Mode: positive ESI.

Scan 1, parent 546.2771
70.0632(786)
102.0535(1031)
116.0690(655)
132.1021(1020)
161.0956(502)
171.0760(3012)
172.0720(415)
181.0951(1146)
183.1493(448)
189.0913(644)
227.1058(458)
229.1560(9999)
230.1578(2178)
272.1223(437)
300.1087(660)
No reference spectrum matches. No formula scored well. Fragments with one fitting formula: 171.0760 C7H11N2O3+, 132.1021 C6H14NO2+. RT = 2.3 min

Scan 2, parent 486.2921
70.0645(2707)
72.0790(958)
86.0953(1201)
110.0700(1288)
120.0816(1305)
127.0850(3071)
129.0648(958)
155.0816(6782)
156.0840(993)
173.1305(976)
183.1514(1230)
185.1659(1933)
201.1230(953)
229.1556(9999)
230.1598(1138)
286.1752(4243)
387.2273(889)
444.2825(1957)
Ion formula probably C22H40N5O7+. Confidence 0.64. RT = 2.7 min

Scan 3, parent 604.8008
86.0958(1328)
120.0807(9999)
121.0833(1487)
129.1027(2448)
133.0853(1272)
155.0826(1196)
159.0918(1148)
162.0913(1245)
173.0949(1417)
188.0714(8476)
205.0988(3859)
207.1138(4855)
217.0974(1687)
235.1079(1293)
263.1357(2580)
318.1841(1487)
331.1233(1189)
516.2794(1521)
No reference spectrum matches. No formula scored well. Fragments with one fitting formula: 159.0918 C10H11N2+, 129.1027 C6H13N2O+, 120.0807 C8H10N+, 86.0958 C5H12N+. Often a marker: 120.0807 (phenylalanine immonium); isomers are possible. RT = 3.4 min

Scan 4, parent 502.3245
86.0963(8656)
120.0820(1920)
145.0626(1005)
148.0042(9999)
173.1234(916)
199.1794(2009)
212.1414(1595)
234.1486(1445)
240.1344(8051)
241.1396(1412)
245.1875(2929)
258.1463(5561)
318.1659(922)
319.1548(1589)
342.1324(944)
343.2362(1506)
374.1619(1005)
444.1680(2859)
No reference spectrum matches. No formula scored well. Fragments with one fitting formula: 86.0963 C5H12N+. Often a marker: 86.0963 (leucine or isoleucine immonium); isomers are possible. RT = 3.6 min

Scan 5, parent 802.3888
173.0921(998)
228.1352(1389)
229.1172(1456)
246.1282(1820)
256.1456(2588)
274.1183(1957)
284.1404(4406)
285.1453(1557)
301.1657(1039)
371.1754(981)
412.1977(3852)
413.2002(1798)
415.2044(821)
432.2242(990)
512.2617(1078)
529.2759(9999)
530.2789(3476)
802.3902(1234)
C40H52N9O9+; most likely C40H51N9O9 as [M+H]+. No structure assigned. Class: Carboxylic acids and derivatives. Confidence 0.90. RT = 4.0 min.
Structure candidates for C40H51N9O9 [M+H]+, most likely first: CC(C)C(NC(=O)C(CCC(N)=O)NC(=O)C(Cc1c[nH]c2ccccc12)NC(=O)C1CCCN1C(=O)C(Cc1c[nH]c2ccccc12)NC(=O)C(N)CO)C(=O)O (in silico): 0.18; something else: 0.82

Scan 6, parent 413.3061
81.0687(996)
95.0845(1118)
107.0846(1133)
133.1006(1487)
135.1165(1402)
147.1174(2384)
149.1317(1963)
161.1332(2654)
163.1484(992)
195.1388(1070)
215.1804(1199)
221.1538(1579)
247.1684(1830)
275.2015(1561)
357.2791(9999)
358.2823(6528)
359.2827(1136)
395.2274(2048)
Ion formula probably C27H41O3+. This ion alone may not settle the call. Confidence 0.69. RT = 5.9 min

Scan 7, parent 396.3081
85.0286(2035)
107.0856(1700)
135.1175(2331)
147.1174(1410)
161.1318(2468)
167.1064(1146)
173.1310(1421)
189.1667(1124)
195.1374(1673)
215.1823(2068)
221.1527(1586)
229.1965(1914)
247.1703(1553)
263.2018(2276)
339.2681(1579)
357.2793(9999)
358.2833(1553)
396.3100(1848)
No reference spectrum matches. No formula scored well. Fragments with one fitting formula: 161.1318 C12H17+, 147.1174 C11H15+, 135.1175 C10H15+, 107.0856 C8H11+, 85.0286 C4H5O2+. RT = 5.9 min

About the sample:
Organism or sample type: Acinonyx jubatus
Acquired on: maXis
Run details: treatment: diet transition phase 2; material: feces; extract: 50% methanol; method: C18 UHPLC, maXis Q-TOF, positive mode
Title: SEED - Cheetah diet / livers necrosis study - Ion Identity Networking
Tags: cheetah, liver, diet, food, fecal
